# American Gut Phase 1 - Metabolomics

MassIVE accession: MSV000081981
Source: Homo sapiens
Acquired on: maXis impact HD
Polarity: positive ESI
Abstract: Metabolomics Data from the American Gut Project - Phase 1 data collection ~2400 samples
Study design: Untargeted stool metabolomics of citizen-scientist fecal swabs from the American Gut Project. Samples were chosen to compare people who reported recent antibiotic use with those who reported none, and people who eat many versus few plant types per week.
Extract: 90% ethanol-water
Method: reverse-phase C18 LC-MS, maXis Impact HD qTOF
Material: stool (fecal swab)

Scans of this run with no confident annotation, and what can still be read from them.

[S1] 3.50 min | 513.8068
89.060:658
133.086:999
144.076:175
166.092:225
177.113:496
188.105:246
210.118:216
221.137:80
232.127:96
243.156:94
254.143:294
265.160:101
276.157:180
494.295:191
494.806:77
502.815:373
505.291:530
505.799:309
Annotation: By mass alone: 89.060 C4H9O2+. Often a marker: 89.060 (polyethylene glycol unit); isomers are possible.

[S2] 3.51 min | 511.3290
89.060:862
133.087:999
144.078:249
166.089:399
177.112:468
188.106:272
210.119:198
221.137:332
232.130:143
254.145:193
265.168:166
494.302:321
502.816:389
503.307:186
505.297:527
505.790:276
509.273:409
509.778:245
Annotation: Best ion formula, uncertain: C28H47O8+. A better scan would help confirm this.

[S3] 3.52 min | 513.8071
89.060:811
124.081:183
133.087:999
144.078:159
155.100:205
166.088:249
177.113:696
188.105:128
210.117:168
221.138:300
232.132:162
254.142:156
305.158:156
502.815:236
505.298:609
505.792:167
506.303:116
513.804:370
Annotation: By mass alone: 89.060 C4H9O2+. Often a marker: 89.060 (polyethylene glycol unit); isomers are possible.

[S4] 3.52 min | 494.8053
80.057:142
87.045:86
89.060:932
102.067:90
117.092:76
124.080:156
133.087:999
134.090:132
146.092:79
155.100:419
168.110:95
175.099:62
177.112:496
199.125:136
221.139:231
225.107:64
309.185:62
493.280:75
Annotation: By mass alone: 133.087 C6H13O3+, 117.092 C6H13O2+, 89.060 C4H9O2+, 87.045 C4H7O2+. Often a marker: 133.087 (polyethylene glycol unit), 89.060 (polyethylene glycol unit); isomers are possible.

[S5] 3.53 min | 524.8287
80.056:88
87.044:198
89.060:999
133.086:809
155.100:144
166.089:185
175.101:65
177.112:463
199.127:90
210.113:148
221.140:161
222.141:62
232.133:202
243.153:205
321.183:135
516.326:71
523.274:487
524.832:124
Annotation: By mass alone: 89.060 C4H9O2+, 87.044 C4H7O2+. Often a marker: 89.060 (polyethylene glycol unit); isomers are possible.

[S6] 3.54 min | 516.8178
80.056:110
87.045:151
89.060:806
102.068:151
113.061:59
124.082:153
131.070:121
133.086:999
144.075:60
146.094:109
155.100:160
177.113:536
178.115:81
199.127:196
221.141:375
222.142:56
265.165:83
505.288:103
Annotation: By mass alone: 113.061 C6H9O2+, 89.060 C4H9O2+, 87.045 C4H7O2+. Often a marker: 89.060 (polyethylene glycol unit); isomers are possible.

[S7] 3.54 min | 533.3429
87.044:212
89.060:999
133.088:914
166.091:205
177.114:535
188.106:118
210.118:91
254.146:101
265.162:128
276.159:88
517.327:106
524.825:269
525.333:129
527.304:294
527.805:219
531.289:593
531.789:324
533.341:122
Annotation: By mass alone: 89.060 C4H9O2+, 87.044 C4H7O2+. Often a marker: 89.060 (polyethylene glycol unit); isomers are possible.

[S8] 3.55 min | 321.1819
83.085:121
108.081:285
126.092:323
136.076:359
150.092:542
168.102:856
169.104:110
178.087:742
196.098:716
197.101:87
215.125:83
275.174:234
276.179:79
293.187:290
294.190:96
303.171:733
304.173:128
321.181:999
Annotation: Likely formula C17H24N2O4 ([M+H]+, ion C17H25N2O4+).
Assigned peaks: 321.181 C17H25N2O4+ (precursor); 303.171 C17H23N2O3+ (H2O lost); 293.187 C16H25N2O3+ (CO lost); 196.098 C10H14NO3+; 178.087 C10H12NO2+; 168.102 C9H14NO2+; 150.092 C9H12NO+; 136.076 C8H10NO+; 126.092 C7H12NO+; 108.081 C7H10N+; 83.085 C6H11+

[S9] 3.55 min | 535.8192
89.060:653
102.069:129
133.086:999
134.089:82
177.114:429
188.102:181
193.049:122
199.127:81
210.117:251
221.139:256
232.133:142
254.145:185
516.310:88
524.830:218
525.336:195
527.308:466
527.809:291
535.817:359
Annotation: By mass alone: 89.060 C4H9O2+. Often a marker: 89.060 (polyethylene glycol unit); isomers are possible.

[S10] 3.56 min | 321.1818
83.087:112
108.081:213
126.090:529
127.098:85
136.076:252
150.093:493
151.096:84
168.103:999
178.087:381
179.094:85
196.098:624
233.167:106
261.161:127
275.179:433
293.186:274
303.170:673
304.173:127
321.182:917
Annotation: Likely formula C17H24N2O4 ([M+H]+, ion C17H25N2O4+). A better scan would help confirm this.
Assigned peaks: 321.182 C17H25N2O4+ (precursor); 261.161 C15H21N2O2+ (C2H4O2 lost); 196.098 C10H14NO3+; 178.087 C10H12NO2+; 168.103 C9H14NO2+; 136.076 C8H10NO+; 108.081 C7H10N+; 83.087 C6H11+

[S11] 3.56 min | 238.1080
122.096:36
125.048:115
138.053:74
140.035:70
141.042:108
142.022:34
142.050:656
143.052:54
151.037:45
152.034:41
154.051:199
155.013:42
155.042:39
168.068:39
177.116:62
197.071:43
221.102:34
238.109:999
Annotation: Likely formula C12H15NO4 ([M+H]+, ion C12H16NO4+).
Candidates, with the chance of each: Isoflavipucine, Cc1cc2c(c(O)n1)OC(C(=O)CC(C)C)O2 as [M+H]+ (0.11); Cc1cc2c(c(=O)[nH]1)OC(C(O)CC(C)CO)O2 as [M+H-H2O]+ (in silico) (0.03); other (0.86)
Assigned peaks: 238.109 C12H16NO4+ (precursor); 154.051 C7H8NO3+ (C5H8O lost); 142.050 C6H8NO3+ (C6H8O lost); 141.042 C6H7NO3+•; 140.035 C6H6NO3+ (C6H10O lost); 125.048 C6H7NO2+•; 122.096 C8H12N+

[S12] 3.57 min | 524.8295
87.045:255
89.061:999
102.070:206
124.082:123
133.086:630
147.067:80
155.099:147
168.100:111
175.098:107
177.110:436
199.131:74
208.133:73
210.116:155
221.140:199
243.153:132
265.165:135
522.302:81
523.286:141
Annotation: By mass alone: 147.067 C7H7N4+, 89.061 C4H9O2+, 87.045 C4H7O2+. Often a marker: 89.061 (polyethylene glycol unit); isomers are possible.

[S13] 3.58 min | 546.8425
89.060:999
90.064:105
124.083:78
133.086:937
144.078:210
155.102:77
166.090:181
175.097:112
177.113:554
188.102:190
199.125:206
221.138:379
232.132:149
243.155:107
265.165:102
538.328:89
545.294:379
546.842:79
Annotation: By mass alone: 133.086 C6H13O3+, 89.060 C4H9O2+. Often a marker: 133.086 (polyethylene glycol unit), 89.060 (polyethylene glycol unit); isomers are possible.

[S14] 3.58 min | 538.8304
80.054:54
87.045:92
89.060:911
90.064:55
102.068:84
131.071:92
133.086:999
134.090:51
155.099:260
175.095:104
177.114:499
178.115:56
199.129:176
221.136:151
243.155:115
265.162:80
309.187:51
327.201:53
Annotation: By mass alone: 131.071 C6H11O3+, 89.060 C4H9O2+, 87.045 C4H7O2+. Often a marker: 89.060 (polyethylene glycol unit); isomers are possible.

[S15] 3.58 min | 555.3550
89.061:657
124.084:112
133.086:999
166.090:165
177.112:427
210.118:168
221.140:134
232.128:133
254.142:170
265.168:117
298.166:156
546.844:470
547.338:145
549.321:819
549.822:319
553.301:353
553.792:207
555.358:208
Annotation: Best ion formula, uncertain: C30H51O9+. A better scan would help confirm this. Much of the strong signal is not assigned to this ion.
